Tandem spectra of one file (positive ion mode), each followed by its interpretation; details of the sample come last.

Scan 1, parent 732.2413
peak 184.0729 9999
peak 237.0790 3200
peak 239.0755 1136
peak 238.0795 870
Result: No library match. Ranked ion formulas (unconfirmed): C28H43N3NaO18+, score 0.22. Observed at 1110 s.

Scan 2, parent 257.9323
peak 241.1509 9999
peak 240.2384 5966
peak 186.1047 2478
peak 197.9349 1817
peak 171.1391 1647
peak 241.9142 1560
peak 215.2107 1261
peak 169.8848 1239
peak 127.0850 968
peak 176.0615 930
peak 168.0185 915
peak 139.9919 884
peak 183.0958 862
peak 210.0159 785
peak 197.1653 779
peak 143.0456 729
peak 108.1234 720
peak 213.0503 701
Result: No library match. Formula: undetermined. Observed at 626 s.

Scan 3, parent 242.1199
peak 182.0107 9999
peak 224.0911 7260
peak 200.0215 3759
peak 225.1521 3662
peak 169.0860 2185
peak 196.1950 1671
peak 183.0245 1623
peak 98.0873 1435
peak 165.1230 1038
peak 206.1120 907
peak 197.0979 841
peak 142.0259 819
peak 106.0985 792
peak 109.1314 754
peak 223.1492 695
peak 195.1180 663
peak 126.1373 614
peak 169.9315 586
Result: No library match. Formula: undetermined. Observed at 2035 s.

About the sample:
Organism: Homo sapiens
Instrument: LTQ Velos ETD
This injection: material: blood plasma; method: LC-MS/MS lipidomics positive mode; clinical group: undiagnosed disease network participant (proband or relative)
Study: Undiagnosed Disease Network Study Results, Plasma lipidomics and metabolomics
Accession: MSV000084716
